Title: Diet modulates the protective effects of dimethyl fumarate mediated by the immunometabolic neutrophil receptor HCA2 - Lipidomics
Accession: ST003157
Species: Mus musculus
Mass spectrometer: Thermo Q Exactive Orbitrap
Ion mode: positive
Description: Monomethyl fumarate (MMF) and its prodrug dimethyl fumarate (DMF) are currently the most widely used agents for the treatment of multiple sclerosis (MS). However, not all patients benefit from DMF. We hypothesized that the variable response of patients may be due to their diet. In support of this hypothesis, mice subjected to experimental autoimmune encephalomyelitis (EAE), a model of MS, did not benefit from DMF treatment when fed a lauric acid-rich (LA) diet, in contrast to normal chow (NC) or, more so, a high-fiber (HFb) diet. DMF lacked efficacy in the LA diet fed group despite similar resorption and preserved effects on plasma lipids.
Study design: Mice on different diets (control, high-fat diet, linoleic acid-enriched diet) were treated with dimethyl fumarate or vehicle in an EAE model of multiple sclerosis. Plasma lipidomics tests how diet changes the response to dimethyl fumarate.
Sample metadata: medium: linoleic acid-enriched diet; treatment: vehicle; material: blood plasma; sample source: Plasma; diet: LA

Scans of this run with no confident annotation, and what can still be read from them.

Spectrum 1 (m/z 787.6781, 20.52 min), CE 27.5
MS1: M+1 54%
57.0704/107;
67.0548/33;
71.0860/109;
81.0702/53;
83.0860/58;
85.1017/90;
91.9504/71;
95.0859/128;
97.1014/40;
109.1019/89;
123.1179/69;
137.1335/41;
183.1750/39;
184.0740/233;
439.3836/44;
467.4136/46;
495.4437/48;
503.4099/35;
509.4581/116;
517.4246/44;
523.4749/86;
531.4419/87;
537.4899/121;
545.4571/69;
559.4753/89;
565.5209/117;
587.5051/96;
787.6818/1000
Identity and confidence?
By mass alone: 123.1179 C9H15+, 109.1019 C8H13+, 95.0859 C7H11+, 85.1017 C6H13+, 83.0860 C6H11+, 81.0702 C6H9+, 71.0860 C5H11+, 57.0704 C4H9+.

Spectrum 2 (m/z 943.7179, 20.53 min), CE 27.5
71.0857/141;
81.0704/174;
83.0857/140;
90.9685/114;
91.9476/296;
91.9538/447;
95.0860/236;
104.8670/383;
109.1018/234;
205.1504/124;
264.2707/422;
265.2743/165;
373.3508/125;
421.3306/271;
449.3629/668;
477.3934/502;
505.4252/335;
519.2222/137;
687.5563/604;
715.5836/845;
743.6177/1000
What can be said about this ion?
Best ion formula, uncertain: C59H100KO6+. The spectrum may be mixed.

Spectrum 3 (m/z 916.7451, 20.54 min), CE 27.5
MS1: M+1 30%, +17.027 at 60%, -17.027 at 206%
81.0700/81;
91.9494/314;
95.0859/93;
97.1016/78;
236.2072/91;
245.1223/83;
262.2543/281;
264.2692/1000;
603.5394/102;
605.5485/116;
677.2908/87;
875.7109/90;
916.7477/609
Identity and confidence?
By mass alone: 97.1016 C7H13+, 95.0859 C7H11+, 81.0700 C6H9+.

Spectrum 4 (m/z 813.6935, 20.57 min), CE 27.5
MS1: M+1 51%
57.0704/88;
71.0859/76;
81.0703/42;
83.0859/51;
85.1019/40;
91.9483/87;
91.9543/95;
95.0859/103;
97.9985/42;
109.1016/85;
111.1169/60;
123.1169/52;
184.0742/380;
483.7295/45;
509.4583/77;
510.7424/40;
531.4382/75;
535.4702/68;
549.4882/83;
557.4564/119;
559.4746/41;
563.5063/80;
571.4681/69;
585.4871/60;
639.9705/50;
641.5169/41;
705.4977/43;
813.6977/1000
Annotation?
By mass alone: 111.1169 C8H15+, 109.1016 C8H13+, 95.0859 C7H11+, 85.1019 C6H13+, 83.0859 C6H11+, 81.0703 C6H9+, 71.0859 C5H11+, 57.0704 C4H9+.

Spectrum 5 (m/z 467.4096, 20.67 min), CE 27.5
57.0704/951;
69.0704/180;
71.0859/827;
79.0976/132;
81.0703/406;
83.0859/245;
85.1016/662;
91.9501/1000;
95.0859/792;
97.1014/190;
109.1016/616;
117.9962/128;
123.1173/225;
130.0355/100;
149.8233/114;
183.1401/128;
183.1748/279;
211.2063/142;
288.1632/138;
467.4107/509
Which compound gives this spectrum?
Fragments: 95.0859 C7H11+, 71.0859 C5H11+, 57.0704 C4H9+. Ion formula C29H55O4+; adduct and structure open. Likely class: Glycerolipids.

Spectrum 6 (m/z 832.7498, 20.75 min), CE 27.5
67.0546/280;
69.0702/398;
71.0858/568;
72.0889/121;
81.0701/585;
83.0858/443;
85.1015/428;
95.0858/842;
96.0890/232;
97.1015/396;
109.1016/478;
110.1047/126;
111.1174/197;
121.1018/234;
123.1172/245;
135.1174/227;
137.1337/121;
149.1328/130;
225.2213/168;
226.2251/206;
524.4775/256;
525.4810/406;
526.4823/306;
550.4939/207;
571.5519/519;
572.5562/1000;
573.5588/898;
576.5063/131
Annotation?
By mass alone: 109.1016 C8H13+, 97.1015 C7H13+, 95.0858 C7H11+, 85.1015 C6H13+, 83.0858 C6H11+, 81.0701 C6H9+, 71.0858 C5H11+, 69.0702 C5H9+. The spectrum may be mixed.

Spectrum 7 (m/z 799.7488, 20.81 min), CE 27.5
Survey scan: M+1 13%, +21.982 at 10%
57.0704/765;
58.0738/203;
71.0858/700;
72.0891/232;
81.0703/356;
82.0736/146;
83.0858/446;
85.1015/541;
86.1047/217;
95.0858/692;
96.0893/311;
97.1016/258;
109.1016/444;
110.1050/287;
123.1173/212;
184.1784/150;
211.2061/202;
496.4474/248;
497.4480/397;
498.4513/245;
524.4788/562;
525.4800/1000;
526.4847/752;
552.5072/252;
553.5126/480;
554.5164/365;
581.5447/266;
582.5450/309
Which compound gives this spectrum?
By mass alone: 109.1016 C8H13+, 97.1016 C7H13+, 95.0858 C7H11+, 85.1015 C6H13+, 83.0858 C6H11+, 81.0703 C6H9+, 71.0858 C5H11+, 57.0704 C4H9+.

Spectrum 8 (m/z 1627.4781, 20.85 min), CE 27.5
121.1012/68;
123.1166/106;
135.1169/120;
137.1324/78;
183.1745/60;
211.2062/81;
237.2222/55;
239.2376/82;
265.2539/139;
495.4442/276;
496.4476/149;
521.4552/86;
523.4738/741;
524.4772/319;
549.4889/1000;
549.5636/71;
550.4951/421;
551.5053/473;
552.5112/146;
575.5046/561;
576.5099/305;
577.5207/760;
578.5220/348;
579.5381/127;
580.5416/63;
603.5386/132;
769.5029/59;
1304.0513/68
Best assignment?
Ion formula C102H196NO12+; adduct and structure open. This ion alone may not settle the call. Some main peaks are unassigned, so the spectrum may be mixed.

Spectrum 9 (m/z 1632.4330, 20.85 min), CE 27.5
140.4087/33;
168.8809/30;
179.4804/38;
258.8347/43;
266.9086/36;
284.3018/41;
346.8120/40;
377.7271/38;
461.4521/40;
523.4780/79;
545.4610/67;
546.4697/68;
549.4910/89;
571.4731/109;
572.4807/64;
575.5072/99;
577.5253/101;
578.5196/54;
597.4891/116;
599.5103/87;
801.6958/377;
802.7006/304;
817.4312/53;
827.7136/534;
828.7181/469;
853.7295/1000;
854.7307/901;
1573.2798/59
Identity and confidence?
Ion formula C102H192NaO12+; adduct and structure open. This ion alone may not settle the call. Some main peaks are unassigned, so the spectrum may be mixed.

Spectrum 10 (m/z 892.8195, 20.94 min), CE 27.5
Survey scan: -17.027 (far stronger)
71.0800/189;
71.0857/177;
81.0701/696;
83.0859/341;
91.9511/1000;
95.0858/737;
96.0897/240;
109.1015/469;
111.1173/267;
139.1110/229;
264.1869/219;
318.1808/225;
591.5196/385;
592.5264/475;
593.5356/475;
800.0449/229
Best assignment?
By mass alone: 111.1173 C8H15+, 109.1015 C8H13+, 95.0858 C7H11+, 83.0859 C6H11+, 81.0701 C6H9+, 71.0857 C5H11+.

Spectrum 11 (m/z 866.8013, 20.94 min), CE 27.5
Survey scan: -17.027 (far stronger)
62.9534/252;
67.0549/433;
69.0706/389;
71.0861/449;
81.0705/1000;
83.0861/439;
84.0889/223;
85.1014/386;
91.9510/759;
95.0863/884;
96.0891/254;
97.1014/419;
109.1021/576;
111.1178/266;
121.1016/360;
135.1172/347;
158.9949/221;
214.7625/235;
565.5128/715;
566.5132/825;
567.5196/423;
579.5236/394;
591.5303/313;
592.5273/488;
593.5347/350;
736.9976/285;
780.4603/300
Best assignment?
By mass alone: 109.1021 C8H13+, 97.1014 C7H13+, 95.0863 C7H11+, 83.0861 C6H11+, 81.0705 C6H9+, 71.0861 C5H11+, 69.0706 C5H9+, 67.0549 C5H7+.

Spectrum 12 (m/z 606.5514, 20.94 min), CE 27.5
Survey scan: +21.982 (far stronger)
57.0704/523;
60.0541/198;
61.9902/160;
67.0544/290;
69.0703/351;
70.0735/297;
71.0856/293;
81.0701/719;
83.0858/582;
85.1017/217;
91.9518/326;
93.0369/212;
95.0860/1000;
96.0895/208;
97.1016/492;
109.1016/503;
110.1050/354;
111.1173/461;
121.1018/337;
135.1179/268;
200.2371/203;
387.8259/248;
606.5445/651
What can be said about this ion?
By mass alone: 111.1173 C8H15+, 109.1016 C8H13+, 97.1016 C7H13+, 95.0860 C7H11+, 83.0858 C6H11+, 81.0701 C6H9+, 69.0703 C5H9+, 57.0704 C4H9+.

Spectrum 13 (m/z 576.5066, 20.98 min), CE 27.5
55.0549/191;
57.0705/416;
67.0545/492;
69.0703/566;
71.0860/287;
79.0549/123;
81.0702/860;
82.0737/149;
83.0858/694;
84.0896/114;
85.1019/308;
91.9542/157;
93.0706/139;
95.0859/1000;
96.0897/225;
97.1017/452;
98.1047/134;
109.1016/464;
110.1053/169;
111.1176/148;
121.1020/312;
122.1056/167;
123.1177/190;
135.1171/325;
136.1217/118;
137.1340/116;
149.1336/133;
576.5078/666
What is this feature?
By mass alone: 109.1016 C8H13+, 97.1017 C7H13+, 95.0859 C7H11+, 83.0858 C6H11+, 81.0702 C6H9+, 69.0703 C5H9+, 67.0545 C5H7+, 57.0705 C4H9+.

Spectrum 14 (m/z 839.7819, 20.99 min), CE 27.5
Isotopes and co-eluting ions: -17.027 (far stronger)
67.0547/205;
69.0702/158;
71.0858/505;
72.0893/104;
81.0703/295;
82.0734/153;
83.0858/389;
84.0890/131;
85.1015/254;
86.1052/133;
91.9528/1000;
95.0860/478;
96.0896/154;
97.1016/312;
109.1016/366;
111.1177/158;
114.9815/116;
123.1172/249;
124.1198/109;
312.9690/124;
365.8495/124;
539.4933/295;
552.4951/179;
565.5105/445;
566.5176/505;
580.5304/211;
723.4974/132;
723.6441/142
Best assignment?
Ion formula C51H103N2O6+; adduct and structure open. This ion alone may not settle the call.

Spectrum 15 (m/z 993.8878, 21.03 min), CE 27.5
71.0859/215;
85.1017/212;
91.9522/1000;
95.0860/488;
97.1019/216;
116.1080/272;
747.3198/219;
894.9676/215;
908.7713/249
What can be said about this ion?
By mass alone: 97.1019 C7H13+, 95.0860 C7H11+, 85.1017 C6H13+, 71.0859 C5H11+.
